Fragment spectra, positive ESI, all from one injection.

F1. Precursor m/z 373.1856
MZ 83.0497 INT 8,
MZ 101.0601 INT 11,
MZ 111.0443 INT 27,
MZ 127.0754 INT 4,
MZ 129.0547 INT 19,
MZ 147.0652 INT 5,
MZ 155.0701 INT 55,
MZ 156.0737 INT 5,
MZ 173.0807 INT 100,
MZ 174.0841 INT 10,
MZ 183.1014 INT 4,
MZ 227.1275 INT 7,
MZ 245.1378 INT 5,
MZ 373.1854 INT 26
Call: Likely formula C18H28O8 ([M+H]+, ion C18H29O8+). RT 4.7 min.
Annotated peaks: 373.1854 precursor; 245.1378 C12H21O5+ (loss of C6H8O3); 227.1275 C12H19O4+ (loss of C6H10O4); 183.1014 C10H15O3+ (loss of C8H14O5); 147.0652 C6H11O4+; 129.0547 C6H9O3+; 127.0754 C7H11O2+; 111.0443 C6H7O2+; 101.0601 C5H9O2+; 83.0497 C5H7O+
Structure candidates for C18H28O8 [M+H]+, most likely first: O=C1CCCCC(=O)OCCOC(=O)CCCCC(=O)OCCCCO1 (in silico): 0.12; O=C1CCCCC(=O)OCCCCOC(=O)CCC(=O)OCCCCO1 (in silico): 0.03; other: 0.85

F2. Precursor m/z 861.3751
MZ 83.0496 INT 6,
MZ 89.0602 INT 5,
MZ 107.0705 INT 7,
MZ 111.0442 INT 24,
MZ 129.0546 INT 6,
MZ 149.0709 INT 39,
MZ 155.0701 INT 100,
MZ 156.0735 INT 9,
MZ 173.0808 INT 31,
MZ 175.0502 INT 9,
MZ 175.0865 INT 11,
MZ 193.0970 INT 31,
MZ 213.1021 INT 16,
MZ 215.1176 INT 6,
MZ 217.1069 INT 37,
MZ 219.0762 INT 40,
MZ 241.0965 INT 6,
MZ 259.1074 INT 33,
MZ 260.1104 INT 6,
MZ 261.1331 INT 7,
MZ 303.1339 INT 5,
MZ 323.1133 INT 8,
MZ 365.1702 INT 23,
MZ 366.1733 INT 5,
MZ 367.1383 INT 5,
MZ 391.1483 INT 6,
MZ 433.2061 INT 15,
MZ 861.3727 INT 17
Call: By mass alone: 107.0705 C4H11O3+, 89.0602 C4H9O2+. RT 4.7 min.

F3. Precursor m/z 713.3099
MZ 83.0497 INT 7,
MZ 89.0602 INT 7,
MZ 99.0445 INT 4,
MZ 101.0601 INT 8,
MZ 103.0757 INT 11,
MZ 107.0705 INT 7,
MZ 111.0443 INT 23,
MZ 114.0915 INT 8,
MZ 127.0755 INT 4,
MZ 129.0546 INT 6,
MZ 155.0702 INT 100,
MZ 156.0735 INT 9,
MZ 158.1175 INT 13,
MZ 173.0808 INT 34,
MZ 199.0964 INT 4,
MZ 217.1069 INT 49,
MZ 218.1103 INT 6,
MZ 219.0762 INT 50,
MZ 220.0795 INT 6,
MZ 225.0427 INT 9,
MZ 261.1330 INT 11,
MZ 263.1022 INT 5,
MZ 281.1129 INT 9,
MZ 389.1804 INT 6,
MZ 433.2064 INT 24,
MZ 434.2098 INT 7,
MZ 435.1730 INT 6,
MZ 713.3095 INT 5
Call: By mass alone: 107.0705 C4H11O3+, 89.0602 C4H9O2+. RT 4.7 min.

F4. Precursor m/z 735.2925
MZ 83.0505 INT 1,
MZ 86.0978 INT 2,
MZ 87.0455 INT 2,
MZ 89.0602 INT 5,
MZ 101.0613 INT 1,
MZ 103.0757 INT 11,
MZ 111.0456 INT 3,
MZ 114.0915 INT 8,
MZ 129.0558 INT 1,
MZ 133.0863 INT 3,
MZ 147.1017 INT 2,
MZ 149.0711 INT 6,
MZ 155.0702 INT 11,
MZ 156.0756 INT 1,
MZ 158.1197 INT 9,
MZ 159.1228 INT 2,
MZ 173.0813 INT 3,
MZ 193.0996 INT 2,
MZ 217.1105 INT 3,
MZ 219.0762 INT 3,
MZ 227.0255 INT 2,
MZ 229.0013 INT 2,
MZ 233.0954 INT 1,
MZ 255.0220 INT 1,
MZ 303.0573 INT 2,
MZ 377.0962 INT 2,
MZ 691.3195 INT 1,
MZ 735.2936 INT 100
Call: By mass alone: 111.0456 C6H7O2+, 101.0613 C5H9O2+, 89.0602 C4H9O2+, 87.0455 C4H7O2+, 86.0978 C5H12N+. Often a marker: 89.0602 (polyethylene glycol unit); isomers are possible. RT 4.7 min.

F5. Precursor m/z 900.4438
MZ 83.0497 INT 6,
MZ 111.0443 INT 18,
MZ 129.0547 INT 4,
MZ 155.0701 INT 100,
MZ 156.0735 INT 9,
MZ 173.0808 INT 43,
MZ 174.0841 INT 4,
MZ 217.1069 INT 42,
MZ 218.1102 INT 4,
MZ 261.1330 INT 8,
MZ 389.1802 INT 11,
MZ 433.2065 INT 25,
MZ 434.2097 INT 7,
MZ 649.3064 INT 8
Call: Likely formula C40H66O21 ([M+NH4]+, ion C40H70NO21+). RT 4.7 min.
Annotated peaks: 649.3064 C30H49O15+; 389.1802 C18H29O9+; 261.1330 C12H21O6+; 217.1069 C10H17O5+; 129.0547 C6H9O3+; 111.0443 C6H7O2+; 83.0497 C5H7O+

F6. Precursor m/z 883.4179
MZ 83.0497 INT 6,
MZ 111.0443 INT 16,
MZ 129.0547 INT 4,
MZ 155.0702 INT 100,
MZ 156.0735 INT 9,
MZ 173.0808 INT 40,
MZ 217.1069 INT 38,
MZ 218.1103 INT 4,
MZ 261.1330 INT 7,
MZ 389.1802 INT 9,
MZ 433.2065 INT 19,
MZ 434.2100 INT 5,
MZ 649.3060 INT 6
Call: Best ion formula, uncertain: C40H67O21+. RT 4.7 min.
Annotated peaks: 649.3060 C30H49O15+; 389.1802 C18H29O9+; 261.1330 C12H21O6+; 217.1069 C10H17O5+; 129.0547 C6H9O3+; 111.0443 C6H7O2+; 83.0497 C5H7O+

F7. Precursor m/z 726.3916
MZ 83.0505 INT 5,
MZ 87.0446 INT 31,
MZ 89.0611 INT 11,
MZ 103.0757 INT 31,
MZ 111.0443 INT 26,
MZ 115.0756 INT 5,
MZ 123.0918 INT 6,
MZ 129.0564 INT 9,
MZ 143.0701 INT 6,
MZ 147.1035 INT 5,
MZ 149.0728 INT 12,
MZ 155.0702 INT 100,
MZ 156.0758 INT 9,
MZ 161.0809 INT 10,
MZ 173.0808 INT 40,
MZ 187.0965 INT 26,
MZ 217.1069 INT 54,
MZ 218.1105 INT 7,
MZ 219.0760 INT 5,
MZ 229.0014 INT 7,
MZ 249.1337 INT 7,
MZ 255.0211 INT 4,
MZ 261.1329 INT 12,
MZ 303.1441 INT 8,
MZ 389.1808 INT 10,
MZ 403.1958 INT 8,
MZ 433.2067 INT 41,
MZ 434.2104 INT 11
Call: By mass alone: 89.0611 C4H9O2+, 87.0446 C4H7O2+. RT 4.7 min.

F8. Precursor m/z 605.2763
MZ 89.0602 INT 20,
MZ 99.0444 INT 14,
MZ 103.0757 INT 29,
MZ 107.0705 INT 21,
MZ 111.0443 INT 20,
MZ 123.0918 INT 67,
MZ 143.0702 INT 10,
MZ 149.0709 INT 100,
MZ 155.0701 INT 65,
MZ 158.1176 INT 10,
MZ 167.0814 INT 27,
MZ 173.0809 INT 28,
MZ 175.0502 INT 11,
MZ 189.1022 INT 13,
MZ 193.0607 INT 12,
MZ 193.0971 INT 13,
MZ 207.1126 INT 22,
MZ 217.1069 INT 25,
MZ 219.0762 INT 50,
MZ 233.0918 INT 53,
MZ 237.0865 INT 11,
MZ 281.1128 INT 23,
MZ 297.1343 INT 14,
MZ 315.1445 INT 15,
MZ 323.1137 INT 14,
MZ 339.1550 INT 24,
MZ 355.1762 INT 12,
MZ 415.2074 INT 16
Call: Best ion formula, uncertain: C28H45O14+. This scan alone may not settle the call. Some main peaks are unassigned, so the spectrum may be mixed. RT 4.7 min.

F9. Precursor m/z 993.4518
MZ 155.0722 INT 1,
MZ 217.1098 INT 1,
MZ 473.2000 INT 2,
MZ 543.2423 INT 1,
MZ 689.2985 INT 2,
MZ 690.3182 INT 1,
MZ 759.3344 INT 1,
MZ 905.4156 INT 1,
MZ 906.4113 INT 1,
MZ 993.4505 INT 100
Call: Likely formula C44H74O23 ([M+Na]+, ion C44H74NaO23+). Another ion of the same compound would help confirm this. RT 4.8 min.
Annotated peaks: 993.4505 precursor; 217.1098 C10H17O5+

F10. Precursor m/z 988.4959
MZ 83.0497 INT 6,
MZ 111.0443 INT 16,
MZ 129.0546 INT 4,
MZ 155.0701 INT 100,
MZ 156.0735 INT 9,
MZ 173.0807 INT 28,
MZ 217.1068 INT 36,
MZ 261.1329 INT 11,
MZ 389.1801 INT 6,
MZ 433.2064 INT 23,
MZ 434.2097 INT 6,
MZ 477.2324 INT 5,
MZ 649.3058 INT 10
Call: Likely formula C44H74O23 ([M+NH4]+, ion C44H78NO23+). RT 4.8 min.
Annotated peaks: 649.3058 C30H49O15+; 389.1801 C18H29O9+; 261.1329 C12H21O6+; 217.1068 C10H17O5+; 129.0546 C6H9O3+; 111.0443 C6H7O2+; 83.0497 C5H7O+

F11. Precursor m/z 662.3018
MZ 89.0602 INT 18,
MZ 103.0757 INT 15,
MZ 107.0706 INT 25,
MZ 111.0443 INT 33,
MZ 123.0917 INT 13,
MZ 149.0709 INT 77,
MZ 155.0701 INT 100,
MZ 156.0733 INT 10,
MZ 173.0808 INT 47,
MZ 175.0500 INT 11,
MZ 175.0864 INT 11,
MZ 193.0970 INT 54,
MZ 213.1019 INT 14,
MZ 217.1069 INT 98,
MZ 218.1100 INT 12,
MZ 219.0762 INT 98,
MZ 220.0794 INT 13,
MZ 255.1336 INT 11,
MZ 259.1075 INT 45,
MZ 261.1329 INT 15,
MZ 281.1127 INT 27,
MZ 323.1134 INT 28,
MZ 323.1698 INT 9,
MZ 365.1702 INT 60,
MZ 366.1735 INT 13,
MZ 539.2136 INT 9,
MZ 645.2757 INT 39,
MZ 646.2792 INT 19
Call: Best ion formula, uncertain: C31H44N5O11+. RT 4.8 min.
Annotated peaks: 645.2757 C31H41N4O11+ (loss of NH3); 259.1075 C14H15N2O3+; 255.1336 C12H19N2O4+; 219.0762 C11H11N2O3+; 213.1019 C13H13N2O+; 193.0970 C10H13N2O2+; 175.0500 C9H7N2O2+; 149.0709 C8H9N2O+; 123.0917 C7H11N2+; 111.0443 C6H7O2+; 107.0706 C4H11O3+; 103.0757 C5H11O2+; 89.0602 C4H9O2+

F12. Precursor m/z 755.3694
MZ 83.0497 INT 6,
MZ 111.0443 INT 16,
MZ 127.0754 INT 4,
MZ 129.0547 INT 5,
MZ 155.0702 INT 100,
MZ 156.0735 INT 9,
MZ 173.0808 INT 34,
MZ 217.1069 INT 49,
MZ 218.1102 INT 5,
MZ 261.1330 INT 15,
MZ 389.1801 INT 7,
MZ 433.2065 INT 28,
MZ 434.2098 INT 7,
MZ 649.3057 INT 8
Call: Likely formula C34H58O18 ([M+H]+, ion C34H59O18+). RT 4.8 min.
Annotated peaks: 649.3057 C30H49O15+ (loss of C4H10O3); 433.2065 C20H33O10+; 389.1801 C18H29O9+; 261.1330 C12H21O6+; 217.1069 C10H17O5+; 129.0547 C6H9O3+; 127.0754 C7H11O2+; 111.0443 C6H7O2+; 83.0497 C5H7O+

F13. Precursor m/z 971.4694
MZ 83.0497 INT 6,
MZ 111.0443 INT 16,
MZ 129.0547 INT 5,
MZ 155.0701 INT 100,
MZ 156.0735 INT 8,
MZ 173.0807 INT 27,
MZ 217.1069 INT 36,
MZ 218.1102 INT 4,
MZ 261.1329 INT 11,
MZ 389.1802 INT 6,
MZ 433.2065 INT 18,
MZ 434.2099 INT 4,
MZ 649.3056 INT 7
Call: Best ion formula, uncertain: C44H75O23+. Another ion of the same compound would help confirm this. RT 4.8 min.
Annotated peaks: 649.3056 C30H49O15+; 389.1802 C18H29O9+; 261.1329 C12H21O6+; 217.1069 C10H17O5+; 129.0547 C6H9O3+; 111.0443 C6H7O2+; 83.0497 C5H7O+

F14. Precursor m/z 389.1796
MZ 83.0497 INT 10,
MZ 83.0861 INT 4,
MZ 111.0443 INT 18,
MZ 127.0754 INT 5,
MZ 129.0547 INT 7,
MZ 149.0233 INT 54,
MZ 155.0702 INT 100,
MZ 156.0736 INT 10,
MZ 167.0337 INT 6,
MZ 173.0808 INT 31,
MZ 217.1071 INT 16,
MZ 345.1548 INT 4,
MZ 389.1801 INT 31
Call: Tentatively 1,4,7,14,17-pentaoxacyclotricosane-8,13,18,23-tetrone, O=C1CCCCC(=O)OCCOC(=O)CCCCC(=O)OCCOCCO1 (C18H28O9, [M+H]+). RT 4.8 min.
Annotated peaks: 389.1801 precursor; 345.1548 C16H25O8+ (loss of C2H4O); 217.1071 C10H17O5+ (loss of C8H12O4); 167.0337 C8H7O4+; 149.0233 C8H5O3+; 129.0547 C6H9O3+; 127.0754 C7H11O2+; 111.0443 C6H7O2+; 83.0861 C6H11+; 83.0497 C5H7O+
Structure candidates for C18H28O9 [M+H]+, most likely first: 1,4,7,14,17-pentaoxacyclotricosane-8,13,18,23-tetrone, O=C1CCCCC(=O)OCCOC(=O)CCCCC(=O)OCCOCCO1: 0.65; other: 0.35

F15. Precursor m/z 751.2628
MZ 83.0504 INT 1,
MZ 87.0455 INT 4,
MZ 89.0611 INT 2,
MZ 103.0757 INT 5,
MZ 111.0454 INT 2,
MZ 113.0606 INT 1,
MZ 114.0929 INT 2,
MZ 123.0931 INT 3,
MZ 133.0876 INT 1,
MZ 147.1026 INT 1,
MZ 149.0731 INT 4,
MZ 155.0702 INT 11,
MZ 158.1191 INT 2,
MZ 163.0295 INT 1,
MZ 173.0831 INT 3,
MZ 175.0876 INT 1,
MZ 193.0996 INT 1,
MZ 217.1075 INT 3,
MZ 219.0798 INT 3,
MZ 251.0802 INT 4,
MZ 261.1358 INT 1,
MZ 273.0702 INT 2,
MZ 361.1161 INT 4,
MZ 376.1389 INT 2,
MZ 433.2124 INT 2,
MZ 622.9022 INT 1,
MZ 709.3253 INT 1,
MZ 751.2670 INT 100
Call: By mass alone: 123.0931 C7H11N2+, 114.0929 C6H12NO+, 89.0611 C4H9O2+, 87.0455 C4H7O2+. Often a marker: 89.0611 (polyethylene glycol unit); isomers are possible. RT 4.8 min.

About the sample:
Sample origin: Homo sapiens
Instrument: Q Exactive
Preparation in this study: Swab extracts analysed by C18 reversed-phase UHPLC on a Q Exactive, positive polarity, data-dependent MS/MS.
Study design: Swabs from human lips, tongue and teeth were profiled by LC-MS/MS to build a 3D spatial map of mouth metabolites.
Material: mouth swab
Method: C18 RP-UHPLC, Q Exactive, positive mode
Study: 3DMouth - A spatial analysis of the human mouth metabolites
Tags: Human, Swab, Mouth, Teeth
